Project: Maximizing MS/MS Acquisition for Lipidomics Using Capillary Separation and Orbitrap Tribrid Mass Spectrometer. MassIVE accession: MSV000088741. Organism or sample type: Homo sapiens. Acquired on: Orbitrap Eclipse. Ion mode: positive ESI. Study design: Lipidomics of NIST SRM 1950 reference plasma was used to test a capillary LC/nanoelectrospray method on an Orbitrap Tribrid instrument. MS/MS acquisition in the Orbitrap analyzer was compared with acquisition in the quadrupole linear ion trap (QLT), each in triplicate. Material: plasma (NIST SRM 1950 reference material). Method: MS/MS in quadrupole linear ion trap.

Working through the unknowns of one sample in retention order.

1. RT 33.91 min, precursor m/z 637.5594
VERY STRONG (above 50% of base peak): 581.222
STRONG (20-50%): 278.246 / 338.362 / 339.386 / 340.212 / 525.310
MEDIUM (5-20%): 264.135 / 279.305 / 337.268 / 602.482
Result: Tentative composition C39H74NO5+. The selected precursor is its M+1 isotope peak.

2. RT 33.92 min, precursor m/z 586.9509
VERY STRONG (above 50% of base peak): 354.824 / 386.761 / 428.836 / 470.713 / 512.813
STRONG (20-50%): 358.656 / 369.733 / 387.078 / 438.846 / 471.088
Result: Reads as inorganic or metal-containing ion.

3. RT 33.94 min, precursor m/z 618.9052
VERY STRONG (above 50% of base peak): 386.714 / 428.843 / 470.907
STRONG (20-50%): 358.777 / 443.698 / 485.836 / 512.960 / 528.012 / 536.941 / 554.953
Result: Reads as inorganic or metal-containing ion.

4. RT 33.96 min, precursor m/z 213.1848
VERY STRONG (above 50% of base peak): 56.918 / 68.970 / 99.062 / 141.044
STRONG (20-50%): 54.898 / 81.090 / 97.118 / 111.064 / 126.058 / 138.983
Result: Tentative composition C13H25O2+. Some main peaks are unassigned, so the spectrum may be mixed.

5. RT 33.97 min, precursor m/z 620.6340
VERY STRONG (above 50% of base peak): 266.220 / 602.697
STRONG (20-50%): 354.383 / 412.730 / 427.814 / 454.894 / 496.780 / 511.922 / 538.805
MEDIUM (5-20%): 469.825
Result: Reads as inorganic or metal-containing ion.

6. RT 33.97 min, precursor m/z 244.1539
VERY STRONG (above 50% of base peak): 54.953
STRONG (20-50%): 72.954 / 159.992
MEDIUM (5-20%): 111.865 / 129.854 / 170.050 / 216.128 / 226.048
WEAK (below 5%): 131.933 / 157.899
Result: Tentative composition C12H22NO4+. This scan alone may not settle the call. Some main peaks are unassigned, so the spectrum may be mixed.

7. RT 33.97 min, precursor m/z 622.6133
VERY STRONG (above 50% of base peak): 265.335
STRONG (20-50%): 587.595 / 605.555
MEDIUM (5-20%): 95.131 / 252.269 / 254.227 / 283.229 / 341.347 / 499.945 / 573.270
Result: Tentative composition C40H80NO3+. Some main peaks are unassigned, so the spectrum may be mixed.

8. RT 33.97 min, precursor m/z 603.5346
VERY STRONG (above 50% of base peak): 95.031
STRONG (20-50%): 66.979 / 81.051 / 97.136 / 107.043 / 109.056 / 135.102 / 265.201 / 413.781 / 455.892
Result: Tentative composition C39H71O4+.

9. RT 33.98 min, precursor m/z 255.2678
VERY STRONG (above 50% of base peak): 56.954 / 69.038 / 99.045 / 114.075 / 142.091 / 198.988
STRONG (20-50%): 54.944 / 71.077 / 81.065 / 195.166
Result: No confident match or formula.

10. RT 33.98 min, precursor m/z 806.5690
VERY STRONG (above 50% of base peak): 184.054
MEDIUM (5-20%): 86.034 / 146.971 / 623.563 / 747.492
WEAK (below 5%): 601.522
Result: Tentative composition C46H81NO8P+. This scan alone may not settle the call. Some main peaks are unassigned, so the spectrum may be mixed.

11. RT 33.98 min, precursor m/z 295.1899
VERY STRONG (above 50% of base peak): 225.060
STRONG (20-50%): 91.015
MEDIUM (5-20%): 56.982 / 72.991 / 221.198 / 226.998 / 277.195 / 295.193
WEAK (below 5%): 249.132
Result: Tentative composition C17H27O4+. This ion alone may not settle the call. Some main peaks are unassigned, so the spectrum may be mixed.

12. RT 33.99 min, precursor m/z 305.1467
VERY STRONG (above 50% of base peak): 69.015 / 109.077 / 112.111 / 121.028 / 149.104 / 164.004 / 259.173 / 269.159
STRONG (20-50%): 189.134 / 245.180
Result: No confident match or formula.

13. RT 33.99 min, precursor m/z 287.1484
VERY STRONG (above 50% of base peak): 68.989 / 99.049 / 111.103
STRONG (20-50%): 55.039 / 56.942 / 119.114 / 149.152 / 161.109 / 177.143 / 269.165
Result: Not annotated.

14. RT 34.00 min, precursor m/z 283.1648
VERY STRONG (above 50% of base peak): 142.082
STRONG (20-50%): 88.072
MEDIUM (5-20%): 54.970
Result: Tentative composition C14H23N2O4+. This scan alone may not settle the call. Some main peaks are unassigned, so the spectrum may be mixed.

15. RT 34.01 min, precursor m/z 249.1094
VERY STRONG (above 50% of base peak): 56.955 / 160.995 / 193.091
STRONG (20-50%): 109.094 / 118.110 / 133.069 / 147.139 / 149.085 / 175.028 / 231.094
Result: Tentative composition C12H18NaO4+. This ion alone may not settle the call. Some main peaks are unassigned, so the spectrum may be mixed.
